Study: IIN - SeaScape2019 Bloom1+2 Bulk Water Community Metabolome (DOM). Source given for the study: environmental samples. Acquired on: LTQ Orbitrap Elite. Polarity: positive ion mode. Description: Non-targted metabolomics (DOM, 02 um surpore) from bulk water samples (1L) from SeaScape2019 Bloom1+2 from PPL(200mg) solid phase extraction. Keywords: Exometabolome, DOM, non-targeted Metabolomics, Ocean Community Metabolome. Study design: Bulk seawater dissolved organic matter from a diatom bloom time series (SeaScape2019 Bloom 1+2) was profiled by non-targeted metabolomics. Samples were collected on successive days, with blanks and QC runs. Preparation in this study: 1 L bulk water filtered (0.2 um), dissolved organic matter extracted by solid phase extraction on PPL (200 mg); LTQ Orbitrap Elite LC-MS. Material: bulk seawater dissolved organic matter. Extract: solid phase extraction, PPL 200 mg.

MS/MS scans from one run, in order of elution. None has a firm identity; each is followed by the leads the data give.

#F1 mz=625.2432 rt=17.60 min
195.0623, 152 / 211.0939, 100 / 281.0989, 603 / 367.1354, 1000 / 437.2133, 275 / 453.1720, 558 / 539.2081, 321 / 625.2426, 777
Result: Tentatively CC1CC(=O)OC(C)CC(=O)OC(C)CC(=O)OC(C)CC(=O)OC(C)CC(=O)OC(C)CC(=O)OC(C)CC(=O)O1 (C28H42O14, [M+Na]+). Class: Carboxylic acids and derivatives. (p = 0.56).
Peak assignments: 625.2426: C28H42NaO14+ precursor; 539.2081: C24H36NaO12+ loss of C4H6O2; 453.1720: C20H30NaO10+; 437.2133: C21H34NaO8+; 367.1354: C16H24NaO8+; 281.0989: C12H18NaO6+; 211.0939: C9H16NaO4+; 195.0623: C8H12NaO4+
Ranked candidates for C28H42O14 [M+Na]+: 0.56 CC1CC(=O)OC(C)CC(=O)OC(C)CC(=O)OC(C)CC(=O)OC(C)CC(=O)OC(C)CC(=O)OC(C)CC(=O)O1; 0.06 CCC1OC(=O)C(CC)OC(=O)C(CC)OC(=O)C(CC)OC(=O)C(CC)OC(=O)C(CC)OC(=O)C(CC)OC1=O; 0.38 other

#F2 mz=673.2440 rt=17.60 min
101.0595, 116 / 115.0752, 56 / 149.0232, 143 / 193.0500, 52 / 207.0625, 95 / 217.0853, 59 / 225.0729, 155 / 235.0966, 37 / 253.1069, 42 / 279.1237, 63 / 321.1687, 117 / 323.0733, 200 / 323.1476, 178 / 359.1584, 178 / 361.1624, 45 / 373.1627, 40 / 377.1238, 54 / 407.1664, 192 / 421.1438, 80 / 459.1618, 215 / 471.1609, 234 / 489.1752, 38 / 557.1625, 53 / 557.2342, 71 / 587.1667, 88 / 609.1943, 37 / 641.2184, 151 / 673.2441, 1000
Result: Ion C32H42NaO14+, likely [M+Na]+ of C32H42O14; structure open. (p = 0.80).
Peak assignments: 673.2441: C32H42NaO14+ precursor; 641.2184: C31H38NaO13+ loss of CH4O; 557.2342: C28H38NaO10+; 557.1625: C26H30NaO12+; 489.1752: C25H29O10+; 471.1609: C23H28NaO9+; 459.1618: C22H28NaO9+; 407.1664: C19H28NaO8+; 373.1627: C21H25O6+; 323.1476: C17H23O6+; 323.0733: C13H16NaO8+; 321.1687: C18H25O5+; 253.1069: C13H17O5+; 235.0966: C13H15O4+; 225.0729: C9H14NaO5+; 217.0853: C13H13O3+; 207.0625: C9H12NaO4+; 149.0232: C8H5O3+; 115.0752: C6H11O2+; 101.0595: C5H9O2+

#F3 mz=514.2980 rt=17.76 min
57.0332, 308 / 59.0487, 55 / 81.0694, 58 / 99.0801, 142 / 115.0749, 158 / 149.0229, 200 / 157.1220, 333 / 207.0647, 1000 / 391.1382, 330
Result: Low-mass fragments fit 157.1220 C9H17O2+, 115.0749 C6H11O2+, 99.0801 C6H11O+, 81.0694 C6H9+, 59.0487 C3H7O+, 57.0332 C3H5O+. No confident formula. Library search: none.

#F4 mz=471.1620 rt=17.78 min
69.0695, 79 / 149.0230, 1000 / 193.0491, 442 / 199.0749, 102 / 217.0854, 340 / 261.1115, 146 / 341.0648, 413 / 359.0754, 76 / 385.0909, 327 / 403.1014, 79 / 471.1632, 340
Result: Tentative composition C25H27O9+. Another ion of the same compound would help confirm this. (p = 0.88).
Peak assignments: 471.1632: C25H27O9+ precursor; 403.1014: C20H19O9+ loss of C5H8; 385.0909: C20H17O8+ loss of C5H10O; 359.0754: C18H15O8+; 341.0648: C18H13O7+; 261.1115: C15H17O4+; 217.0854: C13H13O3+; 199.0749: C13H11O2+; 193.0491: C10H9O4+; 149.0230: C8H5O3+; 69.0695: C5H9+

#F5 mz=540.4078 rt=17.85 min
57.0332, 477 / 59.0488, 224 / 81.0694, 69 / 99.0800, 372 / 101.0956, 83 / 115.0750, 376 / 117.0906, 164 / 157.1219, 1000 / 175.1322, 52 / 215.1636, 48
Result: Ion C27H58NO9+, likely [M+NH4]+ of C27H54O9; structure open. Class: Organooxygen compounds. (p = 0.89).
Peak assignments: 215.1636: C12H23O3+; 175.1322: C9H19O3+; 157.1219: C9H17O2+; 117.0906: C6H13O2+; 115.0750: C6H11O2+; 101.0956: C6H13O+; 99.0800: C6H11O+; 81.0694: C6H9+; 59.0488: C3H7O+; 57.0332: C3H5O+
Ranked candidates for C27H54O9 [M+NH4]+: 0.19 C=CCOCC(C)OCC(C)OCC(C)OCC(C)OCC(C)OCC(C)OCC(C)OCC(C)O (in silico); 0.03 C=CCOC(C)COC(C)COC(C)COC(C)COC(C)COC(C)COC(C)COC(C)CO (in silico); 0.78 other

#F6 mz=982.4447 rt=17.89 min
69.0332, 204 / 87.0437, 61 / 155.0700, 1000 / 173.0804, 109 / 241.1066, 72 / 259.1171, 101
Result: Ion C44H72NO23+, likely [M+NH4]+ of C44H68O23; structure open. (p = 0.86).
Peak assignments: 259.1171: C12H19O6+; 241.1066: C12H17O5+; 173.0804: C8H13O4+; 155.0700: C8H11O3+; 87.0437: C4H7O2+; 69.0332: C4H5O+
Ranked candidates for C44H68O23 [M+NH4]+: 0.20 CC(O)CC(=O)OC(C)CC(=O)OC(C)CC(=O)OC(C)CC(=O)OC(C)CC(=O)OC(C)CC(=O)OC(C)CC(=O)OC(C)CC(=O)OC(C)CC(=O)OC(C)CC(=O)OC(C)CC(=O)O (in silico); 0.80 other

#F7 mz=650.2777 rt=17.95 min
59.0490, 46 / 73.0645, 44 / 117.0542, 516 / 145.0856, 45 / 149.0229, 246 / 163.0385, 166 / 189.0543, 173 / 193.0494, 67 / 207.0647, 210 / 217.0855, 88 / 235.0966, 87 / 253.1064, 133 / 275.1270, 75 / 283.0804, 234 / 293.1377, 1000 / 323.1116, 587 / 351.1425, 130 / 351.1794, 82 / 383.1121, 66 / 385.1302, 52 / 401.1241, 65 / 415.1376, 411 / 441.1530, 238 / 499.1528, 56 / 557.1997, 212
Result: Ion C32H44NO13+, likely [M+NH4]+ of C32H40O13; structure open. (p = 0.82).
Peak assignments: 557.1997: C29H33O11+ loss of C3H11NO2; 441.1530: C24H25O8+; 415.1376: C22H23O8+; 383.1121: C21H19O7+; 351.1794: C19H27O6+; 351.1425: C18H23O7+; 323.1116: C16H19O7+; 293.1377: C16H21O5+; 283.0804: C13H15O7+; 275.1270: C16H19O4+; 253.1064: C13H17O5+; 235.0966: C13H15O4+; 217.0855: C13H13O3+; 207.0647: C11H11O4+; 193.0494: C10H9O4+; 189.0543: C11H9O3+; 163.0385: C9H7O3+; 149.0229: C8H5O3+; 145.0856: C7H13O3+; 117.0542: C5H9O3+; 73.0645: C4H9O+; 59.0490: C3H7O+

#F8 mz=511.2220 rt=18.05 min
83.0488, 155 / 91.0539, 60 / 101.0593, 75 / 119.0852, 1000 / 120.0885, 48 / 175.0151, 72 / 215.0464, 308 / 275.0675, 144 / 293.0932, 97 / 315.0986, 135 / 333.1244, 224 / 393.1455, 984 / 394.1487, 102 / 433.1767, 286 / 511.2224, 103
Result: Tentative composition C29H36O6P+. (p = 0.78).
Peak assignments: 511.2224: C29H36O6P+ precursor; 433.1767: C23H30O6P+ loss of C6H6; 393.1455: C20H26O6P+; 333.1244: C18H22O4P+; 315.0986: C14H20O6P+; 293.0932: C15H18O4P+; 275.0675: C11H16O6P+; 215.0464: C9H12O4P+; 175.0151: C6H8O4P+; 119.0852: C9H11+; 101.0593: C5H9O2+; 91.0539: C7H7+; 83.0488: C5H7O+
Ranked candidates for C29H35O6P [M+H]+: 0.10 CC(C)(c1ccccc1)c1ccc(OP2(=O)OCC(CO)(CO)CO2)c(C(C)(C)c2ccccc2)c1 (in silico); 0.90 other

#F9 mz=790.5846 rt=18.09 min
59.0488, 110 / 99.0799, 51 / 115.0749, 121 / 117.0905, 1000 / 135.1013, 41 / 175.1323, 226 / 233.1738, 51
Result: [M+NH4]+ of C39H80O14, probably CC(O)COC(C)COC(C)COC(C)COC(C)COC(C)COC(C)COC(C)COC(C)COC(C)COC(C)COC(C)COC(C)CO. (p = 0.75).
Peak assignments: 233.1738: C12H25O4+; 175.1323: C9H19O3+; 135.1013: C6H15O3+; 117.0905: C6H13O2+; 115.0749: C6H11O2+; 99.0799: C6H11O+; 59.0488: C3H7O+
Ranked candidates for C39H80O14 [M+NH4]+: 0.75 CC(O)COC(C)COC(C)COC(C)COC(C)COC(C)COC(C)COC(C)COC(C)COC(C)COC(C)COC(C)COC(C)CO; 0.25 other

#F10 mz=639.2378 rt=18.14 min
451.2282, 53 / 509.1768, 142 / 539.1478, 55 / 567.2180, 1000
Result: Tentative composition C32H40NaO12+. A better scan would help confirm this. (p = 0.74).
Peak assignments: 567.2180: C29H36NaO10+ loss of C3H4O2; 509.1768: C26H30NaO9+

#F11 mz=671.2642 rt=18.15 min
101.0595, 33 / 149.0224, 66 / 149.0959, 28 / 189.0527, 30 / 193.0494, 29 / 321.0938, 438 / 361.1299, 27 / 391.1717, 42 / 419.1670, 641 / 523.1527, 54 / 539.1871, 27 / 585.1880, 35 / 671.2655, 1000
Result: Low-mass fragments fit 149.0224 C8H5O3+, 101.0595 C5H9O2+. No confident formula. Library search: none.

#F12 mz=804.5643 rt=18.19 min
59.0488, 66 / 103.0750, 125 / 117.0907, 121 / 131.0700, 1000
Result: Ion C39H82NO15+, likely [M+NH4]+ of C39H78O15; structure open. (p = 0.77).
Peak assignments: 131.0700: C6H11O3+; 117.0907: C6H13O2+; 103.0750: C5H11O2+; 59.0488: C3H7O+
Ranked candidates for C39H78O15 [M+NH4]+: 0.07 CC(O)COC(C)COC(C)COC(C)COC(C)COC(C)COC(C)COC(C)COC(C)COC(C)COC(C)COC(C)COC(C)C(=O)O (in silico); 0.06 CC(O)COC(C)COC(C)COC(C)COC(C)COC(C)COC(C)COC(C)COC(C)COC(C)COC(C)COC(C)COCCC(=O)O; 0.87 other

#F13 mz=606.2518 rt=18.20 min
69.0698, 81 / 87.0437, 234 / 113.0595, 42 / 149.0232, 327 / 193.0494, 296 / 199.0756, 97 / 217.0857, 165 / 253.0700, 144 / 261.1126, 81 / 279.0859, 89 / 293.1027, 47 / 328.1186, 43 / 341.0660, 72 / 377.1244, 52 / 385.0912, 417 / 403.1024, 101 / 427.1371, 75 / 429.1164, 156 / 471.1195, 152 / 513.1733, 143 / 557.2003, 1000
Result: Tentative composition C30H40NO12+. (p = 0.85).
Peak assignments: 557.2003: C29H33O11+ loss of CH7NO; 513.1733: C27H29O10+ loss of C3H11NO2; 429.1164: C22H21O9+; 427.1371: C23H23O8+; 403.1024: C20H19O9+; 385.0912: C20H17O8+; 279.0859: C14H15O6+; 253.0700: C12H13O6+; 217.0857: C13H13O3+; 199.0756: C13H11O2+; 193.0494: C10H9O4+; 149.0232: C8H5O3+; 113.0595: C6H9O2+; 87.0437: C4H7O2+; 69.0698: C5H9+

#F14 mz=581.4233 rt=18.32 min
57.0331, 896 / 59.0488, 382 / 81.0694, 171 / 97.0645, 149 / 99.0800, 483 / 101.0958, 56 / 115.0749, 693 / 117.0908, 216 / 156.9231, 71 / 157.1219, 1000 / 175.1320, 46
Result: Ion C30H61O10+, likely [M+H]+ of C30H60O10; structure open. Class: Organooxygen compounds. (p = 0.73).
Peak assignments: 175.1320: C9H19O3+; 157.1219: C9H17O2+; 117.0908: C6H13O2+; 115.0749: C6H11O2+; 101.0958: C6H13O+; 99.0800: C6H11O+; 97.0645: C6H9O+; 81.0694: C6H9+; 59.0488: C3H7O+; 57.0331: C3H5O+
Ranked candidates: 0.09 C=CCOCC(C)OCC(C)OCC(C)OCC(C)OCC(C)OCC(C)OCC(C)OCC(C)OCC(C)O as [M+H]+ (in silico); 0.09 PPG (10), CC(O)COC(C)COC(C)COC(C)COC(C)COC(C)COC(C)COC(C)COC(C)COC(C)CO as [M+H-H2O]+; 0.05 C=CCOC(C)COC(C)COC(C)COC(C)COC(C)COC(C)COC(C)COC(C)COC(C)CO as [M+H]+ (in silico); 0.05 C=CCOCC(C)OCC(C)OCC(C)OCC(C)O as [2M+H]+; 0.72 other

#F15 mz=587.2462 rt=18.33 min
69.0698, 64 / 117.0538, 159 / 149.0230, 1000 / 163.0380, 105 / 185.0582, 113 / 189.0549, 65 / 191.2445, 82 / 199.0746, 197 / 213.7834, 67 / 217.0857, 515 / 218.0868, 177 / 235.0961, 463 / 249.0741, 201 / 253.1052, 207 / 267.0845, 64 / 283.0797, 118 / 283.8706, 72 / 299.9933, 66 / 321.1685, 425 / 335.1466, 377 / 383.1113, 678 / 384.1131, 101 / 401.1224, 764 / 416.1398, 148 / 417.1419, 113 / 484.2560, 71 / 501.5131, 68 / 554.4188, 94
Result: Tentative composition C31H39O11+. (p = 0.82).
Peak assignments: 401.1224: C21H21O8+; 383.1113: C21H19O7+; 321.1685: C18H25O5+; 283.0797: C13H15O7+; 249.0741: C13H13O5+; 235.0961: C13H15O4+; 217.0857: C13H13O3+; 199.0746: C13H11O2+; 189.0549: C11H9O3+; 185.0582: C12H9O2+; 163.0380: C9H7O3+; 149.0230: C8H5O3+; 117.0538: C5H9O3+; 69.0698: C5H9+
